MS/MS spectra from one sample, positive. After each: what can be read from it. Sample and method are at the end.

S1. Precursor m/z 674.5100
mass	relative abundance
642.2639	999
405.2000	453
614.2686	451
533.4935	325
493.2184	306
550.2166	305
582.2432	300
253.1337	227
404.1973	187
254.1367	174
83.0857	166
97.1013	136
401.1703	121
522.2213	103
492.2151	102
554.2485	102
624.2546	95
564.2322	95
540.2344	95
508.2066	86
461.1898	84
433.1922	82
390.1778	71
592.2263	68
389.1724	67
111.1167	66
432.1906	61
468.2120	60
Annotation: Ion formula probably C37H73NO7P+. This scan alone may not settle the call. Some main peaks are unassigned, so the spectrum may be mixed. RT 5.3 min.

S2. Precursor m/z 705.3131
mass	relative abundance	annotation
576.5037	999
81.0701	445	C6H9+
533.4894	427
83.0857	356	C6H11+
97.1012	345	C7H13+
95.0857	300	C7H11+
109.1012	126	C8H13+
121.1014	109	C9H13+
687.2997	101
85.1014	95	C6H13+
111.1167	84	C8H15+
553.2390	82
669.2824	82
93.0701	82	C7H9+
581.2286	76	C34H33N2O7+ loss of C3H12N2O3
564.5091	66
184.0738	65
655.2593	63
616.5687	62
467.4471	58
612.2412	57
107.0848	52	C8H11+
489.9500	51
256.7282	51
84.0887	46
Annotation: Ion formula probably C37H45N4O10+. Another ion of the same compound would help confirm this. (p = 0.74). RT 5.3 min.

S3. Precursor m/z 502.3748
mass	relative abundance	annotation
89.0598	999
133.0859	679
121.0648	631	C8H9O+
359.2071	567	C18H31O7+ loss of C9H21N
165.0913	498	C10H13O2+
291.2321	473
485.3466	284	C27H49O7+ loss of NH3
177.1122	217
247.2063	211	C17H27O+
85.1013	210	C6H13+
209.1178	164	C12H17O3+
147.0806	156	C10H11O+
87.0440	66	C4H7O2+
149.0962	58	C10H13O+
135.0805	42	C9H11O+
93.0701	40
107.0855	37
119.0850	37
220.0389	36
163.1122	35
315.1825	34
312.7038	31
175.1110	31
296.8158	30
91.0541	30
167.0165	30
490.1966	30
Annotation: [M+NH4]+ of C27H48O7; a weak lead is CCCCCCCCCc1ccc(OCCOCCOCCOCCOCCOCCO)cc1 or something close to it. (p = 0.51). RT 5.4 min.
Chance of each structure for C27H48O7 [M+NH4]+: CCCCCCC(C)(C)c1ccc(OCCOCCOCCOCCOCCOCCO)cc1, p=0.21; CCCCCCCCCc1ccc(OCCOCCOCCOCCOCCOCCO)cc1, p=0.14; none of these, p=0.65

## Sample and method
Organism: Cucumis melo (melon)
Instrument: Q Exactive
Run details: time: 5 days; treatment: untreated control; material: leaves
Data set: bacterized leaves
Keywords: Leaves changes after bacterization
